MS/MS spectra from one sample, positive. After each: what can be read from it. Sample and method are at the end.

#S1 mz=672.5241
57.069=91.1 = C4H9+;71.085=100.0 = C5H11+;73.067=16.2;85.100=28.8 = C6H13+;87.045=12.6 = C4H7O2+;89.059=86.5 = C4H9O2+;117.090=19.5 = C6H13O2+;118.970=43.7;163.116=19.2;297.284=3.8;298.306=17.8
Interpretation: Ion C34H74NO11+, likely [M+NH4]+ of C34H70O11; structure open. Eluted at 408 s.
Candidates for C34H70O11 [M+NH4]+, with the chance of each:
CCCCCCCCCCCCCCOCCOCCOCCOCCOCCOCCOCCOCCOCCOCCO (0.46)
CCCCCCCCCCCCOCCOCCOCCOCCOCCOCCOCCOCCOCCOCCOCC (0.09)
none of these (0.45)

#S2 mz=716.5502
57.069=28.6 = C4H9+;59.049=2.0;71.084=30.2;72.090=3.0;73.028=5.6 = C3H5O2+;73.064=14.1 = C4H9O+;83.084=14.6;87.044=22.1 = C4H7O2+;88.046=9.8;89.059=100.0 = C4H9O2+;89.085=1.0;98.034=1.7;115.073=11.9;123.116=8.0 = C9H15+;133.085=27.4 = C6H13O3+;139.149=4.9;161.116=12.5;173.133=10.4 = C13H17+;177.120=4.1;177.850=1.8;250.102=8.9;631.440=3.0
Interpretation: [M+NH4]+ of C36H74O12; a weak lead is CCCCCCCCCCCCCCOCCOCCOCCOCCOCCOCCOCCOCCOCCOCCOCCO or something close to it. Class: Organooxygen compounds. Eluted at 409 s.
Candidates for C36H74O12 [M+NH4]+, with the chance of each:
CCCCCCCCCCCCCCOCCOCCOCCOCCOCCOCCOCCOCCOCCOCCOCCO (0.53)
none of these (0.47)

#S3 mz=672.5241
57.070=52.1 = C4H9+;73.065=34.8 = C4H9O+;74.068=10.4;77.034=12.4;83.083=10.0;85.100=9.2 = C6H13+;86.104=10.0;87.042=5.9;89.059=100.0 = C4H9O2+;90.062=13.9;117.093=6.7;133.084=31.2;134.089=8.7;202.052=7.4;229.076=3.3;254.112=2.0;259.207=7.3 = C18H27O+;267.121=2.0;323.275=1.6;538.151=4.0;614.343=9.8
Interpretation: Ion C34H74NO11+, likely [M+NH4]+ of C34H70O11; structure open. A better scan would help confirm this. Eluted at 409 s.
Candidates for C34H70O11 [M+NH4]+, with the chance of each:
CCCCCCCCCCCCCCOCCOCCOCCOCCOCCOCCOCCOCCOCCOCCO (0.33)
CCCCCCCCCCCCOCCOCCOCCOCCOCCOCCOCCOCCOCCOCCOCC (0.07)
none of these (0.60)

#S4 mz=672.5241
73.066=24.1;89.059=100.0 = C4H9O2+;117.092=33.3 = C6H13O2+;117.114=1.8;133.086=80.6 = C6H13O3+;134.084=3.4;177.111=97.6;203.128=19.4 = C10H19O4+;221.138=80.2 = C10H21O5+;243.155=28.7;281.147=14.9;285.278=11.9 = C18H37O2+;309.199=25.8;329.308=32.5 = C23H39N+•;351.196=11.2;376.740=3.6;417.354=13.2;459.287=32.2;460.274=8.1 = C19H42NO11+;490.254=6.0;646.467=15.8;655.491=40.9;656.500=40.5;672.523=45.7 = C34H74NO11+ (precursor)
Interpretation: Best ion formula, uncertain: C34H74NO11+. Eluted at 408 s.

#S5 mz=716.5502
57.070=10.8 = C4H9+;71.049=4.0 = C4H7O+;71.085=54.9 = C5H11+;85.100=30.4 = C6H13+;87.044=18.7 = C4H7O2+;89.059=100.0 = C4H9O2+;97.098=8.5;102.069=11.1;113.129=6.6;117.091=1.3;125.129=7.1;133.085=28.6 = C6H13O3+;177.112=7.1 = C8H17O4+;249.074=4.7 = C13H13O5+;283.266=3.3;371.217=2.2;416.223=3.8;684.382=1.3;716.550=2.2 = C36H78NO12+ (precursor)
Interpretation: [M+NH4]+ of C36H74O12; a weak lead is CCCCCCCCCCCCCCOCCOCCOCCOCCOCCOCCOCCOCCOCCOCCOCCO or something close to it. Eluted at 408 s.
Candidates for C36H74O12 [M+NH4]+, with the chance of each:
CCCCCCCCCCCCCCOCCOCCOCCOCCOCCOCCOCCOCCOCCOCCOCCO (0.55)
none of these (0.45)

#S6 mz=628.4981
57.070=52.9 = C4H9+;58.074=13.0;71.085=10.9 = C5H11+;73.063=7.4;83.084=4.3;85.065=5.6 = C5H9O+;85.099=13.9;87.044=22.6 = C4H7O2+;89.059=100.0 = C4H9O2+;133.086=6.5 = C6H13O3+;195.100=2.8;238.179=4.9 = C14H24NO2+;377.409=1.3;469.235=5.2;569.700=10.4
Interpretation: [M+NH4]+ of C32H66O10; a weak lead is CCCCCCCCCCCCCCOCCOCCOCCOCCOCCOCCOCCOCCOCCO or something close to it. Class: Organooxygen compounds. Eluted at 407 s.
Candidates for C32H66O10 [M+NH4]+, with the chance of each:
CCCCCCCCCCCCCCOCCOCCOCCOCCOCCOCCOCCOCCOCCO (0.53)
CCCCCCCCCCCCOCCCCOCCOCCOCCOCCOCCOCCOCCOCCO (0.03)
none of these (0.44)

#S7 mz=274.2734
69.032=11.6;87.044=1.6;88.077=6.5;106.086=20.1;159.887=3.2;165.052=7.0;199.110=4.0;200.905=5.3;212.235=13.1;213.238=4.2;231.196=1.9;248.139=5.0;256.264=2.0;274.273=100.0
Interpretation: Composition C16H36NO2+; not identified further. Eluted at 406 s.

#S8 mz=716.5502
57.069=100.0 = C4H9+;71.086=90.8 = C5H11+;72.088=29.7;73.028=28.8 = C3H5O2+;85.103=10.9;87.042=42.4;89.059=99.2 = C4H9O2+;103.037=10.6;283.261=8.9;285.270=7.9;355.823=30.4;386.921=13.5;509.001=1.6
Interpretation: Best ion formula, uncertain: C36H78NO12+. Eluted at 409 s.
Candidates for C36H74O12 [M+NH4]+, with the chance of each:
CCCCCCCCCCCCCCOCCOCCOCCOCCOCCOCCOCCOCCOCCOCCOCCO (0.55)
none of these (0.45)

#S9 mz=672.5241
57.070=21.0 = C4H9+;58.071=7.2;71.085=10.2 = C5H11+;74.065=13.4;85.100=17.7 = C6H13+;87.045=9.1 = C4H7O2+;89.060=100.0 = C4H9O2+;91.074=13.9;131.071=13.8 = C6H11O3+;133.085=53.7 = C6H13O3+;141.160=19.6;161.117=10.0 = C8H17O3+;177.110=43.2;197.227=12.2 = C14H29+;212.134=12.2;219.123=8.8 = C10H19O5+;223.155=5.7 = C10H23O5+;285.281=8.5;309.184=13.6 = C21H25O2+;330.307=8.2;387.199=9.1;398.239=12.8;446.721=14.6;459.283=14.9;506.412=2.7;560.841=12.7;611.471=3.2;614.465=1.5;628.499=8.4;635.427=8.1;655.497=34.9 = C34H71O11+;656.504=16.5;672.523=56.6 = C34H74NO11+ (precursor)
Interpretation: Ion C34H74NO11+, likely [M+NH4]+ of C34H70O11; structure open. Eluted at 407 s.
Candidates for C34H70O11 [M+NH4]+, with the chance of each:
CCCCCCCCCCCCCCOCCOCCOCCOCCOCCOCCOCCOCCOCCOCCO (0.17)
CCCCCCCCOCCOCCOCCOCCOCCOCCOCCOCCOCCOCCOCCCCCC (0.03)
none of these (0.80)

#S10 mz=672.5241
55.055=12.0 = C4H7+;69.033=7.8 = C4H5O+;71.085=36.9 = C5H11+;72.089=27.3;73.027=4.4 = C3H5O2+;85.101=25.6 = C6H13+;89.059=100.0 = C4H9O2+;90.063=27.5;150.126=24.5;178.100=21.2;330.172=4.4;337.160=11.7;406.800=15.8;413.090=4.9;489.348=3.4
Interpretation: Best ion formula, uncertain: C34H74NO11+. Eluted at 407 s.
Candidates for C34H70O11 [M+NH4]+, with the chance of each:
CCCCCCCCCCCCCCOCCOCCOCCOCCOCCOCCOCCOCCOCCOCCO (0.12)
CCCCCCCCCCCCCOCCOCCOCCOCCOCCOCCOCCOCCOCCOC(C)CO (0.05)
CCCCCCCCCCCCCOCCOCCOCCOCCOCCOCCOCCOCCOCCOCCCO (0.04)
none of these (0.79)

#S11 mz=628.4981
57.070=100.0 = C4H9+;69.070=15.1 = C5H9+;71.085=17.1 = C5H11+;89.059=35.1 = C4H9O2+;95.083=17.5;125.132=2.9;134.084=8.8;137.059=11.8;221.075=8.9;270.117=9.2 = C9H20NO8+;270.139=2.5;502.439=2.0;529.856=4.3;584.443=6.7
Interpretation: Ion C32H70NO10+, likely [M+NH4]+ of C32H66O10; structure open. A better scan would help confirm this. Eluted at 407 s.
Candidates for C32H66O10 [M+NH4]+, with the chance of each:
CCCCCCCCCCCCCCOCCOCCOCCOCCOCCOCCOCCOCCOCCO (0.45)
none of these (0.55)

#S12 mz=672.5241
57.070=61.1 = C4H9+;69.071=5.5 = C5H9+;71.087=19.6;73.028=27.3 = C3H5O2+;73.065=13.1 = C4H9O+;83.086=13.1 = C6H11+;85.101=39.0 = C6H13+;89.060=100.0 = C4H9O2+;97.100=30.5 = C7H13+;117.088=18.3;125.132=9.1 = C9H17+;129.110=16.8;133.084=6.4;136.107=13.9;260.135=5.2;378.850=11.7;433.255=2.5;433.276=1.0
Interpretation: [M+NH4]+ of C34H70O11; a weak lead is CCCCCCCCCCCCCCOCCOCCOCCOCCOCCOCCOCCOCCOCCOCCO or something close to it. Eluted at 408 s.
Candidates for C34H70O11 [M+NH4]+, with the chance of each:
CCCCCCCCCCCCCCOCCOCCOCCOCCOCCOCCOCCOCCOCCOCCO (0.56)
none of these (0.44)

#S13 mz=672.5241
55.055=17.5 = C4H7+;57.069=59.2 = C4H9+;71.086=40.4 = C5H11+;85.101=40.4 = C6H13+;89.059=100.0;133.088=11.2;162.129=8.3;477.231=1.9;518.479=7.3 = C30H64NO5+;571.329=21.2
Interpretation: Ion C34H74NO11+, likely [M+NH4]+ of C34H70O11; structure open. Eluted at 409 s.
Candidates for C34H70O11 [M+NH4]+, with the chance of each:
CCCCCCCCCCCCCCOCCOCCOCCOCCOCCOCCOCCOCCOCCOCCO (0.46)
CCCCCCCCCCCCOCCOCCOCCOCCOCCOCCOCCOCCOCCOCCOCC (0.09)
none of these (0.45)

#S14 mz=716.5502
57.070=80.5 = C4H9+;71.085=98.9 = C5H11+;73.064=36.4 = C4H9O+;87.044=23.7 = C4H7O2+;89.059=100.0 = C4H9O2+;89.080=4.1;102.067=57.9;117.089=22.9;121.063=30.8;133.084=61.6;227.127=26.1 = C12H19O4+;265.155=29.7;281.096=7.7
Interpretation: [M+NH4]+ of C36H74O12; a weak lead is CCCCCCCCCCCCCCOCCOCCOCCOCCOCCOCCOCCOCCOCCOCCOCCO or something close to it. Class: Organooxygen compounds. Eluted at 408 s.
Candidates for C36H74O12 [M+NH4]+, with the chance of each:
CCCCCCCCCCCCCCOCCOCCOCCOCCOCCOCCOCCOCCOCCOCCOCCO (0.52)
none of these (0.48)

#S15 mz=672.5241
56.057=7.5;57.070=65.0 = C4H9+;58.073=12.8;71.085=39.1 = C5H11+;73.027=12.8;73.065=24.5 = C4H9O+;85.099=9.9;89.059=100.0 = C4H9O2+;98.106=7.6;99.115=13.1;117.090=4.0;131.069=4.7;134.086=8.2;177.111=6.8 = C8H17O4+;202.132=1.3;267.115=1.9;283.172=8.3;323.069=2.0;323.188=1.8;556.395=3.6
Interpretation: Ion C34H74NO11+, likely [M+NH4]+ of C34H70O11; structure open. Eluted at 407 s.
Candidates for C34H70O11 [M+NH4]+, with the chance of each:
CCCCCCCCCCCCCCOCCOCCOCCOCCOCCOCCOCCOCCOCCOCCO (0.46)
CCCCCCCCCCCCOCCOCCOCCOCCOCCOCCOCCOCCOCCOCCOCC (0.09)
none of these (0.45)

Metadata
Mass spectrometer: 6545 Q-TOF LC/MS
Method: Agilent 6545 Q-TOF LC/MS
Run type: blank
Project: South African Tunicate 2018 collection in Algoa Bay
Keywords: tunicate, Didemnum, lissoclinum, Proteobacteria, Natural Product, South African
